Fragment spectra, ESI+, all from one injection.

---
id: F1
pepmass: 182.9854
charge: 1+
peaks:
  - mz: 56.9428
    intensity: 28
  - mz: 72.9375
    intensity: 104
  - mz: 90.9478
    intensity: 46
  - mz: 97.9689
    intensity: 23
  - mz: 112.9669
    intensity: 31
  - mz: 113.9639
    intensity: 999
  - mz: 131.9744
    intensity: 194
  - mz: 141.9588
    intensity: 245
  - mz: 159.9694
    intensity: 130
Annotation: Reads as inorganic or metal-containing ion. RT 48 s.

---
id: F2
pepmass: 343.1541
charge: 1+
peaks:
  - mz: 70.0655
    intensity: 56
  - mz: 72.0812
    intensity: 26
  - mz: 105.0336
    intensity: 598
    annotation: "C7H5O+"
  - mz: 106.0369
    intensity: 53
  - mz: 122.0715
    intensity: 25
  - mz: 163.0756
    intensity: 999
    annotation: "C10H11O2+ (C10H12O3 lost)"
  - mz: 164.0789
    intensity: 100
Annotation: [M+H]+ of C20H22O5; best candidate, uncertain: Di(propylene glycol) dibenzoate, CC(COCC(C)OC(=O)c1ccccc1)OC(=O)c1ccccc1. Likely class: Benzene and substituted derivatives. RT 51 s.
Structure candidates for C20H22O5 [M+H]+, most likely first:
  Di(propylene glycol) dibenzoate, CC(COCC(C)OC(=O)c1ccccc1)OC(=O)c1ccccc1, p=61%
  2-(2-benzoyloxypropoxy)propyl benzoate, CC(COC(=O)c1ccccc1)OCC(C)OC(=O)c1ccccc1, p=11%
  3-(3-benzoyloxypropoxy)propyl benzoate, O=C(OCCCOCCCOC(=O)c1ccccc1)c1ccccc1, p=10%
  2-(1-benzoyloxypropan-2-yloxy)propyl benzoate, CC(COC(=O)c1ccccc1)OC(C)COC(=O)c1ccccc1, p=9%
  none of these, p=9%

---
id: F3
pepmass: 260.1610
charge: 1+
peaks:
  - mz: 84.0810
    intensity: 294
    annotation: "C5H10N+ (C6H12N2O4 lost)"
  - mz: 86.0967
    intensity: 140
    annotation: "C5H12N+ (C6H10N2O4 lost)"
  - mz: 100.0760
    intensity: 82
    annotation: "C5H10NO+ (C6H12N2O3 lost)"
  - mz: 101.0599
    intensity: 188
    annotation: "C5H9O2+ (C6H13N3O2 lost)"
  - mz: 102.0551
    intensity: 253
    annotation: "C4H8NO2+ (C7H14N2O2 lost)"
  - mz: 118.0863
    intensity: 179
    annotation: "C5H12NO2+ (C6H10N2O2 lost)"
  - mz: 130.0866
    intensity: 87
    annotation: "C6H12NO2+ (C5H10N2O2 lost)"
  - mz: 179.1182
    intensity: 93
    annotation: "C10H15N2O+ (CH7NO3 lost)"
  - mz: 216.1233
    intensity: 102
    annotation: "C10H18NO4+ (CH4N2 lost)"
  - mz: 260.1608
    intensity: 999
    annotation: "C11H22N3O4+ precursor"
Annotation: Ion C11H22N3O4+, likely [M+H]+ of C11H21N3O4; structure open. A better scan would help confirm this. RT 51 s.
Structure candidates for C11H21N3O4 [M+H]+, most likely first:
  Ala-Gly-Ile, CCC(C)C(NC(=O)CNC(=O)C(C)N)C(=O)O, p=9%
  Ala-Gly-Leu, CC(C)CC(NC(=O)CNC(=O)C(C)N)C(=O)O, p=3%
  none of these, p=88%

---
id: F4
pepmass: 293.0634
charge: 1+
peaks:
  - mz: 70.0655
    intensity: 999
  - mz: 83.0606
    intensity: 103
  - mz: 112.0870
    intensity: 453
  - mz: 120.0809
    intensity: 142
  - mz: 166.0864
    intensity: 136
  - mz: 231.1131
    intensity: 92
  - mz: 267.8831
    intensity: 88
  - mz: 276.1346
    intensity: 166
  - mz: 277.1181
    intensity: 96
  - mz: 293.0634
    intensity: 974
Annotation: Low-mass fragments fit 112.0870 C5H10N3+, 83.0606 C4H7N2+, 70.0655 C4H8N+. RT 54 s.

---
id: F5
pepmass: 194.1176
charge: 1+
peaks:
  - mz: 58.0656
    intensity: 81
    annotation: "C3H8N+ (C8H8O2 lost)"
  - mz: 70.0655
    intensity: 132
    annotation: "C4H8N+ (C7H8O2 lost)"
  - mz: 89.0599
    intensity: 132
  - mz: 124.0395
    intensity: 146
    annotation: "C6H6NO2+ (C5H10 lost)"
  - mz: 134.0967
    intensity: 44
    annotation: "C9H12N+ (C2H4O2 lost)"
  - mz: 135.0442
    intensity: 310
    annotation: "C8H7O2+ (C3H9N lost)"
  - mz: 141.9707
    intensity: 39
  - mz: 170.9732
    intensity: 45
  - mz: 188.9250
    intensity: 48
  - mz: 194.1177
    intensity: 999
    annotation: "C11H16NO2+ precursor"
Annotation: Ion C11H16NO2+, likely [M+H]+ of C11H15NO2; structure open. RT 55 s.

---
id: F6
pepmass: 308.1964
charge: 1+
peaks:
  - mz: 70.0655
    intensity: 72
    annotation: "C4H8N+"
  - mz: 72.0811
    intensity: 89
    annotation: "C4H10N+"
  - mz: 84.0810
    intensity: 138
    annotation: "C5H10N+"
  - mz: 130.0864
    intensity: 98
    annotation: "C6H12NO2+ (C10H14N2O lost)"
  - mz: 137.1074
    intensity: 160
    annotation: "C8H13N2+ (C8H13NO3 lost)"
  - mz: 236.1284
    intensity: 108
    annotation: "C13H18NO3+ (C3H8N2 lost)"
  - mz: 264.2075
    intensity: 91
    annotation: "C15H26N3O+ (CO2 lost)"
  - mz: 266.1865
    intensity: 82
    annotation: "C14H24N3O2+ (C2H2O lost)"
  - mz: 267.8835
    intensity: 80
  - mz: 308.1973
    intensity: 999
    annotation: "C16H26N3O3+ precursor"
Annotation: Ion formula probably C16H26N3O3+. A better scan would help confirm this. RT 56 s.

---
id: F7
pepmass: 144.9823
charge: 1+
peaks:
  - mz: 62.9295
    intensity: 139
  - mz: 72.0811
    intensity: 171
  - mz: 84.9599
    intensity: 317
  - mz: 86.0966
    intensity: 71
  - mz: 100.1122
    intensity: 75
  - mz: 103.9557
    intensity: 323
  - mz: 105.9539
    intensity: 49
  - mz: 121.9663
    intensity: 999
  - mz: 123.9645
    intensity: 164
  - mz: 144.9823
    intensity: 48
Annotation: Reads as inorganic or metal-containing ion. RT 56 s.

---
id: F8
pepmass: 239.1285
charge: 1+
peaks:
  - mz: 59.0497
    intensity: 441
    annotation: "C3H7O+ (C10H12O3 lost)"
  - mz: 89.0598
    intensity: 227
    annotation: "C4H9O2+ (C9H10O2 lost)"
  - mz: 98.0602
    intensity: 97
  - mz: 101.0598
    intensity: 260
    annotation: "C5H9O2+ (C8H10O2 lost)"
  - mz: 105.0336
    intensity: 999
    annotation: "C7H5O+ (C6H14O3 lost)"
  - mz: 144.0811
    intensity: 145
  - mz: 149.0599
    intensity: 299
    annotation: "C9H9O2+ (C4H10O2 lost)"
  - mz: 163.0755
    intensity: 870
    annotation: "C10H11O2+ (C3H8O2 lost)"
  - mz: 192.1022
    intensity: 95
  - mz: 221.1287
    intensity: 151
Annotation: Ion formula probably C13H19O4+. RT 56 s.

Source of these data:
Species: Mus musculus
Instrument: Q Exactive
Preparation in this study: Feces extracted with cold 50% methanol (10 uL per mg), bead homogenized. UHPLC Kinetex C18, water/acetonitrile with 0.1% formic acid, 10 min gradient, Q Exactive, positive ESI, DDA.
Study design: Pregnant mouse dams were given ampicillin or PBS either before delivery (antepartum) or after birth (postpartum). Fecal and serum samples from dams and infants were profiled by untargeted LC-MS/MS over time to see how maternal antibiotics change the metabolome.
Method: C18 positive mode DDA Q Exactive
Material: feces
Title: Maternal Infant Mouse Antibiotics
